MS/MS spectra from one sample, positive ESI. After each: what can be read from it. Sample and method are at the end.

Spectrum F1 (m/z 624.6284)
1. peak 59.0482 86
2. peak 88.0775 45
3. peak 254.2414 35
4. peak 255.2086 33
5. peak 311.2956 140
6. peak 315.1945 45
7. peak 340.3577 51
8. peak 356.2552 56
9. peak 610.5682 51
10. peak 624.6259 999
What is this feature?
Ion formula probably C40H82NO3+. Elutes at 11.1 min.

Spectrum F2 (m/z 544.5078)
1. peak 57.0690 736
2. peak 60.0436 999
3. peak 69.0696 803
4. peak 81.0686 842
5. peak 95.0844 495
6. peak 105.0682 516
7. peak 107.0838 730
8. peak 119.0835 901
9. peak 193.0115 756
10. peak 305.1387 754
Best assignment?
Ion formula probably C36H66NO2+. A better scan would help confirm this. Elutes at 11.0 min.

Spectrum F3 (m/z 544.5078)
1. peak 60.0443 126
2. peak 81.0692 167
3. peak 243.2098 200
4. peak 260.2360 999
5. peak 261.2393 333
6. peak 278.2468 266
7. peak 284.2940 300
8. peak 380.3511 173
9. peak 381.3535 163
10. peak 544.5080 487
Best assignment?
Ion formula probably C36H66NO2+. Estimated probability 0.83. Elutes at 11.2 min.
Peaks:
m/z 60.0443 C2H6NO+
m/z 81.0692 C6H9+
m/z 243.2098 C18H27+
m/z 260.2360 C18H30N+
m/z 278.2468 C18H32NO+
m/z 284.2940 C18H38NO+
m/z 380.3511 C24H46NO2+ loss of C12H20
m/z 544.5080 C36H66NO2+ precursor

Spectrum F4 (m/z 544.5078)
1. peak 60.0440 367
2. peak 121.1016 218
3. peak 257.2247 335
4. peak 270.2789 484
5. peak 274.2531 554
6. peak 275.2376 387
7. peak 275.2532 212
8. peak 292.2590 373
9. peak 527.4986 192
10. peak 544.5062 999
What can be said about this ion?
A weak lead: Cer 36:3;O2, C36H67NO3, [M+H-H2O]+. A better scan would help confirm this. Estimated probability 0.58. Elutes at 11.1 min.
Peaks:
m/z 60.0440 C2H6NO+
m/z 121.1016 C9H13+
m/z 270.2789 C17H36NO+
m/z 274.2531 C19H32N+
m/z 275.2376 C19H31O+
m/z 544.5062 C36H66NO2+ precursor

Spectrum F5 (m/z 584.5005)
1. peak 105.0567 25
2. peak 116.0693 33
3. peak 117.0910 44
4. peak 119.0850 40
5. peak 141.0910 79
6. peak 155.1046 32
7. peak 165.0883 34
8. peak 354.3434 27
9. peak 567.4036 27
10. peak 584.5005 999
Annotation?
A weak lead: Cer 36:3;O2, C36H67NO3, [M+Na]+. Another ion of the same compound would help confirm this. Estimated probability 0.69. Elutes at 11.2 min.
Peaks:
m/z 105.0567 C7H7N+•
m/z 117.0910 C6H13O2+
m/z 119.0850 C9H11+
m/z 141.0910 C8H13O2+
m/z 155.1046 C7H16NaO2+
m/z 165.0883 C8H14NaO2+
m/z 584.5005 C36H67NNaO3+ precursor

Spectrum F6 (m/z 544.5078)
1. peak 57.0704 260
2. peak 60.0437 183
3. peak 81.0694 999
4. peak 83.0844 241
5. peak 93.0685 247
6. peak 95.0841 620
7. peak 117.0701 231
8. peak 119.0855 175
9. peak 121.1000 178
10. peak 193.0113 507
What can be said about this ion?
Ion formula probably C36H66NO2+. A better scan would help confirm this. Elutes at 11.1 min.

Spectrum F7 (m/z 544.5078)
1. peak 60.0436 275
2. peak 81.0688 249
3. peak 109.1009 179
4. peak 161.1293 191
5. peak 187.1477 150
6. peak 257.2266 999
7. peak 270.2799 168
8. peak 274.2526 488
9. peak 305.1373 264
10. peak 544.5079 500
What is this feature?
A weak lead: Cer 36:3;O2, C36H67NO3, [M+H-H2O]+. A better scan would help confirm this. Estimated probability 0.58. Elutes at 11.1 min.
Peaks:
m/z 60.0436 C2H6NO+
m/z 81.0688 C6H9+
m/z 109.1009 C8H13+
m/z 187.1477 C14H19+
m/z 257.2266 C19H29+
m/z 270.2799 C17H36NO+
m/z 274.2526 C19H32N+
m/z 544.5079 C36H66NO2+ precursor

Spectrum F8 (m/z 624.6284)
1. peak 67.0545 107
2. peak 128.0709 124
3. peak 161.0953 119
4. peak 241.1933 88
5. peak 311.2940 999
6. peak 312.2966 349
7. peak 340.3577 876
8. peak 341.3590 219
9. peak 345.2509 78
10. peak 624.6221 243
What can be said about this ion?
[M+H]+ of C40H81NO3; a weak lead is 2-[2-hydroxyethyl(octadecyl)amino]ethyl octadecanoate, CCCCCCCCCCCCCCCCCCN(CCO)CCOC(=O)CCCCCCCCCCCCCCCCC or something close to it. Estimated probability 0.66. Elutes at 11.0 min.
Peaks:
m/z 67.0545 C5H7+
m/z 128.0709 C6H10NO2+
m/z 311.2940 C20H39O2+
m/z 340.3577 C22H46NO+
m/z 624.6221 C40H82NO3+ precursor
Possible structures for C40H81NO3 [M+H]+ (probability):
2-[2-hydroxyethyl(octadecyl)amino]ethyl octadecanoate, CCCCCCCCCCCCCCCCCCN(CCO)CCOC(=O)CCCCCCCCCCCCCCCCC (0.66)
other (0.34)

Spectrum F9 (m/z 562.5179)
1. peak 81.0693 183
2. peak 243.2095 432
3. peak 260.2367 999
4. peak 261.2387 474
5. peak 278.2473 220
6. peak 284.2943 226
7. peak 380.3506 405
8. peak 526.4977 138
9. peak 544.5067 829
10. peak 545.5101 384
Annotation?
A weak lead: Cer 36:3;O2, C36H67NO3, [M+H]+. Estimated probability 0.70. Elutes at 11.2 min.
Peaks:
m/z 81.0693 C6H9+
m/z 243.2095 C18H27+
m/z 260.2367 C18H30N+
m/z 278.2473 C18H32NO+
m/z 284.2943 C18H38NO+
m/z 380.3506 C24H46NO2+ loss of C12H22O
m/z 526.4977 C36H64NO+ loss of 2 H2O
m/z 544.5067 C36H66NO2+ loss of H2O

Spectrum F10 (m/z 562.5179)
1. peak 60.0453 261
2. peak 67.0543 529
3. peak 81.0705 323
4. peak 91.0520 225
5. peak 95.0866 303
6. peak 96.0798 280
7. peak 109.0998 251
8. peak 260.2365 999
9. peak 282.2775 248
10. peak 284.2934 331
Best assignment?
A weak lead: Cer 36:3;O2, C36H67NO3, [M+H]+. A better scan would help confirm this. Estimated probability 0.69. Elutes at 11.2 min.
Peaks:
m/z 60.0453 C2H6NO+
m/z 67.0543 C5H7+
m/z 81.0705 C6H9+
m/z 96.0798 C6H10N+
m/z 260.2365 C18H30N+
m/z 282.2775 C18H36NO+
m/z 284.2934 C18H38NO+

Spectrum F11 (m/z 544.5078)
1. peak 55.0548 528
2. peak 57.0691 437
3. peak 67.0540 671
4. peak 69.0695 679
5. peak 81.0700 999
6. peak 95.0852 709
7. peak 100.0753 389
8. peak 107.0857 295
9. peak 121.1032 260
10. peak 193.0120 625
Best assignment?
A weak lead: Cer 36:3;O2, C36H67NO3, [M+H-H2O]+. A better scan would help confirm this. Estimated probability 0.58. Elutes at 11.1 min.
Peaks:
m/z 55.0548 C4H7+
m/z 57.0691 C4H9+
m/z 67.0540 C5H7+
m/z 69.0695 C5H9+
m/z 81.0700 C6H9+
m/z 95.0852 C7H11+
m/z 100.0753 C5H10NO+
m/z 107.0857 C8H11+

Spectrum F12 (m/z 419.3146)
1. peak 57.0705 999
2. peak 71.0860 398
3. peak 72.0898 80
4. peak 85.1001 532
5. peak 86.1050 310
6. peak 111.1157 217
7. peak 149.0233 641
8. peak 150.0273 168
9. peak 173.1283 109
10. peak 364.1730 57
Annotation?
Ion formula C26H43O4+; adduct and structure open. A better scan would help confirm this. Estimated probability 0.98. Elutes at 11.3 min.
Peaks:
m/z 57.0705 C4H9+
m/z 71.0860 C5H11+
m/z 85.1001 C6H13+
m/z 149.0233 C8H5O3+
Possible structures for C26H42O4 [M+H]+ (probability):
Diisononyl phthalate, CC(C)CCCCCCOC(=O)c1ccccc1C(=O)OCCCCCCC(C)C (0.29)
Dinonyl phthalate, CCCCCCCCCOC(=O)c1ccccc1C(=O)OCCCCCCCCC (0.05)
Octyl decyl phthalate, CCCCCCCCCCOC(=O)c1ccccc1C(=O)OCCCCCCCC (0.03)
other (0.63)

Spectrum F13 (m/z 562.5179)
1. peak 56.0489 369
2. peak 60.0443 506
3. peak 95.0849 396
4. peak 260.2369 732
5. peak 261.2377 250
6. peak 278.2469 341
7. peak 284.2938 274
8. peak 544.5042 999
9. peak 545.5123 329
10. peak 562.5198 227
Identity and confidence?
Ion formula C36H68NO3+; adduct and structure open. Estimated probability 0.94. Elutes at 11.3 min.
Peaks:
m/z 56.0489 C3H6N+
m/z 60.0443 C2H6NO+
m/z 95.0849 C7H11+
m/z 260.2369 C18H30N+
m/z 278.2469 C18H32NO+
m/z 284.2938 C18H38NO+
m/z 562.5198 C36H68NO3+ precursor

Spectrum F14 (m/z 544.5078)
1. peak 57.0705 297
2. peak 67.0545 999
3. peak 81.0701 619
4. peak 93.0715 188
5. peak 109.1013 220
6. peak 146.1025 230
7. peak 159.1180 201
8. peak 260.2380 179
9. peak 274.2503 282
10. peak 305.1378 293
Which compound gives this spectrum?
A weak lead: Cer 36:3;O2, C36H67NO3, [M+H-H2O]+. A better scan would help confirm this. Estimated probability 0.58. Elutes at 11.1 min.
Peaks:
m/z 57.0705 C4H9+
m/z 67.0545 C5H7+
m/z 81.0701 C6H9+
m/z 109.1013 C8H13+
m/z 260.2380 C18H30N+

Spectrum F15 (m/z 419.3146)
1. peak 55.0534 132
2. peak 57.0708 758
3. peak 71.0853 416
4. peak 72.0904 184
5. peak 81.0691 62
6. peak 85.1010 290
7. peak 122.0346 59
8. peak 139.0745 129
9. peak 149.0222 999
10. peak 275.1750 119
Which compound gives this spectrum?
Ion formula C26H43O4+; adduct and structure open. A better scan would help confirm this. Estimated probability 0.98. Elutes at 11.3 min.
Peaks:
m/z 55.0534 C4H7+
m/z 57.0708 C4H9+
m/z 71.0853 C5H11+
m/z 81.0691 C6H9+
m/z 85.1010 C6H13+
m/z 139.0745 C8H11O2+
Possible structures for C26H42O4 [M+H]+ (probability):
Diisononyl phthalate, CC(C)CCCCCCOC(=O)c1ccccc1C(=O)OCCCCCCC(C)C (0.29)
Bis(3,5,5-trimethylhexyl) phthalate, CC(CCOC(=O)c1ccccc1C(=O)OCCC(C)CC(C)(C)C)CC(C)(C)C (0.20)
Di(2-nonyl) phthalate, CCCCCCCC(C)OC(=O)c1ccccc1C(=O)OC(C)CCCCCCC (0.04)
bis(4,5-dimethylheptyl) benzene-1,2-dicarboxylate, CCC(C)C(C)CCCOC(=O)c1ccccc1C(=O)OCCCC(C)C(C)CC (0.04)
bis(4,6-dimethylheptyl) benzene-1,2-dicarboxylate, CC(C)CC(C)CCCOC(=O)c1ccccc1C(=O)OCCCC(C)CC(C)C (0.03)
other (0.40)

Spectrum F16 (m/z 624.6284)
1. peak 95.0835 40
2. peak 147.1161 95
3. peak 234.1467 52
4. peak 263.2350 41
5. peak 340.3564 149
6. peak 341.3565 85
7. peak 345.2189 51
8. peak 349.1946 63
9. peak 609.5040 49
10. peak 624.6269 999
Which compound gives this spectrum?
Ion formula probably C40H82NO3+. Elutes at 11.1 min.

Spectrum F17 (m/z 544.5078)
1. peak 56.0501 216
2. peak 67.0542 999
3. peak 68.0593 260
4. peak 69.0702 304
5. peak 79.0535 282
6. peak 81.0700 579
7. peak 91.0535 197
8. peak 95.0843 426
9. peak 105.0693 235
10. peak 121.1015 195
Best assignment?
Ion formula probably C36H66NO2+. Estimated probability 0.57. Elutes at 11.3 min.
Peaks:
m/z 67.0542 C5H7+
m/z 69.0702 C5H9+
m/z 79.0535 C6H7+
m/z 81.0700 C6H9+
m/z 91.0535 C7H7+
m/z 105.0693 C8H9+
m/z 121.1015 C9H13+

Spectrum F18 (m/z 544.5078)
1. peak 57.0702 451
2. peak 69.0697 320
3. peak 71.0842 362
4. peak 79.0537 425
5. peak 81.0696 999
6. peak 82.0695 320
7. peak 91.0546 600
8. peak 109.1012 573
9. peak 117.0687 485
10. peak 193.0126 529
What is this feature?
Ion formula probably C36H66NO2+. A better scan would help confirm this. Estimated probability 0.71. Elutes at 11.1 min.
Peaks:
m/z 57.0702 C4H9+
m/z 69.0697 C5H9+
m/z 79.0537 C6H7+
m/z 81.0696 C6H9+
m/z 91.0546 C7H7+
m/z 109.1012 C8H13+

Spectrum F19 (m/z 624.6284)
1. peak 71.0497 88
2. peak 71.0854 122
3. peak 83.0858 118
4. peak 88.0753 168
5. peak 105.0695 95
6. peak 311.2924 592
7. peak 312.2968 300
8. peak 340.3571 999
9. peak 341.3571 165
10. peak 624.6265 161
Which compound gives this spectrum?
[M+H]+ of C40H81NO3; a weak lead is 2-[2-hydroxyethyl(octadecyl)amino]ethyl octadecanoate, CCCCCCCCCCCCCCCCCCN(CCO)CCOC(=O)CCCCCCCCCCCCCCCCC or something close to it. Estimated probability 0.67. Elutes at 11.1 min.
Peaks:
m/z 71.0497 C4H7O+
m/z 71.0854 C5H11+
m/z 83.0858 C6H11+
m/z 88.0753 C4H10NO+
m/z 105.0695 C8H9+
m/z 340.3571 C22H46NO+
m/z 624.6265 C40H82NO3+ precursor
Possible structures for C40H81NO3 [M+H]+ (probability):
2-[2-hydroxyethyl(octadecyl)amino]ethyl octadecanoate, CCCCCCCCCCCCCCCCCCN(CCO)CCOC(=O)CCCCCCCCCCCCCCCCC (0.67)
other (0.33)

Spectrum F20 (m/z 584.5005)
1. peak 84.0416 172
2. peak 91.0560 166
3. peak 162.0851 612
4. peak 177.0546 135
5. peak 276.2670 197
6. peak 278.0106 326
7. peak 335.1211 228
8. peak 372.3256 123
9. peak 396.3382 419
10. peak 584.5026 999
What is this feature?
Ion formula C36H67NNaO3+; adduct and structure open. Another ion of the same compound would help confirm this. Elutes at 11.2 min.

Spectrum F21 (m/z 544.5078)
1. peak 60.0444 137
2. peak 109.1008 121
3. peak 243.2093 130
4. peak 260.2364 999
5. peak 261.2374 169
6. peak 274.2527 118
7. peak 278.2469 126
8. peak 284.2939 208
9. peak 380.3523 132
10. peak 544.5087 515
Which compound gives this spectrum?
A weak lead: Cer 36:3;O2, C36H67NO3, [M+H-H2O]+. Estimated probability 0.59. Elutes at 11.2 min.
Peaks:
m/z 60.0444 C2H6NO+
m/z 109.1008 C8H13+
m/z 243.2093 C18H27+
m/z 260.2364 C18H30N+
m/z 274.2527 C19H32N+
m/z 278.2469 C18H32NO+
m/z 284.2939 C18H38NO+
m/z 380.3523 C24H46NO2+ loss of C12H20
m/z 544.5087 C36H66NO2+ precursor

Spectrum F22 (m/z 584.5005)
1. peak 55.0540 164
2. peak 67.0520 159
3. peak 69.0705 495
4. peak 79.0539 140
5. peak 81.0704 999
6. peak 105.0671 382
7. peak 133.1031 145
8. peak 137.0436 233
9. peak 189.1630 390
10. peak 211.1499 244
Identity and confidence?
Likely the lipid Cer 36:3;O2 (C36H67NO3, [M+Na]+). Another ion of the same compound would help confirm this. Estimated probability 0.74. Elutes at 11.2 min.
Peaks:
m/z 55.0540 C4H7+
m/z 69.0705 C5H9+
m/z 79.0539 C6H7+
m/z 81.0704 C6H9+
m/z 189.1630 C14H21+

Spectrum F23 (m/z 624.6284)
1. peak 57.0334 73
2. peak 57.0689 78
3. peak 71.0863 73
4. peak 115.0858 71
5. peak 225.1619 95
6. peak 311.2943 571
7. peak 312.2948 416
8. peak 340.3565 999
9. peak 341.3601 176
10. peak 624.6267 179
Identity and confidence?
[M+H]+ of C40H81NO3; a weak lead is 2-[2-hydroxyethyl(octadecyl)amino]ethyl octadecanoate, CCCCCCCCCCCCCCCCCCN(CCO)CCOC(=O)CCCCCCCCCCCCCCCCC or something close to it. Estimated probability 0.67. Elutes at 11.1 min.
Peaks:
m/z 57.0334 C3H5O+
m/z 57.0689 C4H9+
m/z 71.0863 C5H11+
m/z 311.2943 C20H39O2+
m/z 340.3565 C22H46NO+
m/z 624.6267 C40H82NO3+ precursor
Possible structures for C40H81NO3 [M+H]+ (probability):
2-[2-hydroxyethyl(octadecyl)amino]ethyl octadecanoate, CCCCCCCCCCCCCCCCCCN(CCO)CCOC(=O)CCCCCCCCCCCCCCCCC (0.67)
other (0.33)

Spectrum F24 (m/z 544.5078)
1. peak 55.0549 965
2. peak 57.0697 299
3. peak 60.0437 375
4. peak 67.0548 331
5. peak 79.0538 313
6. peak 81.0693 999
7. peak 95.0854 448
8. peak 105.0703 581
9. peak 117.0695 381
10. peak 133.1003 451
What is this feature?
Ion formula probably C36H66NO2+. A better scan would help confirm this. Estimated probability 0.68. Elutes at 11.1 min.
Peaks:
m/z 55.0549 C4H7+
m/z 57.0697 C4H9+
m/z 67.0548 C5H7+
m/z 79.0538 C6H7+
m/z 81.0693 C6H9+
m/z 95.0854 C7H11+
m/z 105.0703 C8H9+
m/z 117.0695 C9H9+
m/z 133.1003 C10H13+

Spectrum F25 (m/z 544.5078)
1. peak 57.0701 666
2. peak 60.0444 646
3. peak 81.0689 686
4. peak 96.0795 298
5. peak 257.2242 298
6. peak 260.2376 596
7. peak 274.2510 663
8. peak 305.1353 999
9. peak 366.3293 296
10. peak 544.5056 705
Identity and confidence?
Ion formula probably C36H66NO2+. A better scan would help confirm this. Elutes at 11.0 min.

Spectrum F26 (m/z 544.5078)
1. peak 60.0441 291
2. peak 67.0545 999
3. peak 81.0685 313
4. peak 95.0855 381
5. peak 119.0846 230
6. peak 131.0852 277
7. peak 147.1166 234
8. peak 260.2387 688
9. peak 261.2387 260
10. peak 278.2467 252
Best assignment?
Ion formula probably C36H66NO2+. A better scan would help confirm this. Estimated probability 0.71. Elutes at 11.3 min.
Peaks:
m/z 60.0441 C2H6NO+
m/z 67.0545 C5H7+
m/z 95.0855 C7H11+
m/z 119.0846 C9H11+
m/z 131.0852 C10H11+
m/z 147.1166 C11H15+
m/z 278.2467 C18H32NO+

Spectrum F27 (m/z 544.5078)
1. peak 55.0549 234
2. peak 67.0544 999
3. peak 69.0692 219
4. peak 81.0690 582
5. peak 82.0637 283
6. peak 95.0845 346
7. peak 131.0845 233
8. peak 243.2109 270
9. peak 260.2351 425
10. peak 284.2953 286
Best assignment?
Ion formula probably C36H66NO2+. A better scan would help confirm this. Estimated probability 0.70. Elutes at 11.2 min.
Peaks:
m/z 55.0549 C4H7+
m/z 67.0544 C5H7+
m/z 69.0692 C5H9+
m/z 81.0690 C6H9+
m/z 95.0845 C7H11+
m/z 131.0845 C10H11+
m/z 243.2109 C18H27+
m/z 284.2953 C18H38NO+

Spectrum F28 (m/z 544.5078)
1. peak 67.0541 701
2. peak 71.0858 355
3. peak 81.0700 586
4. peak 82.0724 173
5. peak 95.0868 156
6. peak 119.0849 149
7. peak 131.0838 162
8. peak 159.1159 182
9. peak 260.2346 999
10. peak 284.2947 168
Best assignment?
Ion formula probably C36H66NO2+. A better scan would help confirm this. Estimated probability 0.71. Elutes at 11.3 min.
Peaks:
m/z 67.0541 C5H7+
m/z 71.0858 C5H11+
m/z 81.0700 C6H9+
m/z 119.0849 C9H11+
m/z 159.1159 C12H15+
m/z 284.2947 C18H38NO+

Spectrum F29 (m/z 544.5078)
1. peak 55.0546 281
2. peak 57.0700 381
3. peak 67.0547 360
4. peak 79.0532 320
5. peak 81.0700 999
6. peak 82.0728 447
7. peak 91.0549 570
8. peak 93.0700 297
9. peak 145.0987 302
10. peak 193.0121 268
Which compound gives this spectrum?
Ion formula probably C36H66NO2+. A better scan would help confirm this. Estimated probability 0.71. Elutes at 11.0 min.
Peaks:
m/z 55.0546 C4H7+
m/z 57.0700 C4H9+
m/z 67.0547 C5H7+
m/z 79.0532 C6H7+
m/z 81.0700 C6H9+
m/z 91.0549 C7H7+
m/z 93.0700 C7H9+

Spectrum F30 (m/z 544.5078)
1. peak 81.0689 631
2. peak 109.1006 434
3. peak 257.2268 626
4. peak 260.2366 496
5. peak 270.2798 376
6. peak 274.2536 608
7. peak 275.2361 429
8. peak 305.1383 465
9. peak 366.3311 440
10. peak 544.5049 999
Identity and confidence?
A weak lead: Cer 36:3;O2, C36H67NO3, [M+H-H2O]+. A better scan would help confirm this. Estimated probability 0.56. Elutes at 11.0 min.
Peaks:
m/z 81.0689 C6H9+
m/z 109.1006 C8H13+
m/z 257.2268 C19H29+
m/z 260.2366 C18H30N+
m/z 270.2798 C17H36NO+
m/z 274.2536 C19H32N+
m/z 275.2361 C19H31O+
m/z 544.5049 C36H66NO2+ precursor

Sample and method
Sample origin: Tunicata
Instrument: 6545 Q-TOF LC/MS
Preparation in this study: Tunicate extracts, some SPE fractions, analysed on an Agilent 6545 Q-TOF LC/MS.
Material: tunicate
Method: Agilent 6545 Q-TOF LC/MS
Title: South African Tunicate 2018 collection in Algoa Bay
